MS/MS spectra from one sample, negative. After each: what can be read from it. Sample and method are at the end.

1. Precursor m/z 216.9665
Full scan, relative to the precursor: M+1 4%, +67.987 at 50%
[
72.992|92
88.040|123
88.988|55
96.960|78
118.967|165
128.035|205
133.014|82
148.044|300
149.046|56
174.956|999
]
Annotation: Reads as inorganic or metal-containing ion. RT = 1.5 min Energy setting: 30.

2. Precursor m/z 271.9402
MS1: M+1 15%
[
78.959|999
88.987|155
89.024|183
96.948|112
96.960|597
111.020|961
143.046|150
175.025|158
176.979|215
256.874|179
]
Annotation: Reads as inorganic or metal-containing ion. RT = 1.5 min Energy setting: 30.

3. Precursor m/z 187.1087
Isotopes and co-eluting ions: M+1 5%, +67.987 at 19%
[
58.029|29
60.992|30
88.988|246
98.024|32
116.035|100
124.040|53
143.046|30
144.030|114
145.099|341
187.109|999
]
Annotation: Small ions: 145.099 C6H13N2O2-, 143.046 C5H7N2O3-, 116.035 C4H6NO3-, 98.024 C4H4NO2-. No formula scored well. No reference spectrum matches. RT = 1.5 min Energy setting: 30.

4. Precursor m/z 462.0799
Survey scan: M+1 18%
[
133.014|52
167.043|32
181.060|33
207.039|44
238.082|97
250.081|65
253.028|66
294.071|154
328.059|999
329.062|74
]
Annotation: No formula scored well. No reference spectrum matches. RT = 1.5 min Energy setting: 30.

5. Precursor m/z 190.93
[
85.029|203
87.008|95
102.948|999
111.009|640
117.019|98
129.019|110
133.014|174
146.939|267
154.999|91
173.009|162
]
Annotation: Reads as inorganic or metal-containing ion. The spectrum may be mixed. RT = 1.5 min Energy setting: 30.

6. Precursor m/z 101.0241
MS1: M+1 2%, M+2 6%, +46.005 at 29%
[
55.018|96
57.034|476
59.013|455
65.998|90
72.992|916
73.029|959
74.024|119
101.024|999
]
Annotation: Small ions: 73.029 C3H5O2-, 72.992 C2HO3-. No formula scored well. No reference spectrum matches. RT = 1.5 min Energy setting: 30.

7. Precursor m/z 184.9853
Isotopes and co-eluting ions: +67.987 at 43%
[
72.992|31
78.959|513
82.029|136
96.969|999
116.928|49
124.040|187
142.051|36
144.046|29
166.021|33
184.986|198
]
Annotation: No formula scored well. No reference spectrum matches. RT = 1.5 min Energy setting: 30.

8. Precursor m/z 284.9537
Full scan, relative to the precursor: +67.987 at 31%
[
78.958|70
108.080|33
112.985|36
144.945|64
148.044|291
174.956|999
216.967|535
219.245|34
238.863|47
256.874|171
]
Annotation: Reads as inorganic or metal-containing ion. RT = 1.5 min Energy setting: 30.

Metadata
Sample origin: Zea mays
Instrument: Thermo Q Exactive Orbitrap
Preparation in this study: Reversed phase LC on ACE Excel 2 C18-PFP column (100 x 2.1 mm, 2 um), Thermo Q Exactive Orbitrap, positive and negative mode.
Study design: Maize plants were grown under different temperature regimes (normal, hot day, hot day and hot night). Developing kernels were sampled at several days after pollination.
Method: negative mode
Time: 16 days after pollination
Treatment: control temperature (normal day / normal night)
Material: Maize kernel
Project: 2014 Biotron Experiment Metabolites
Accession: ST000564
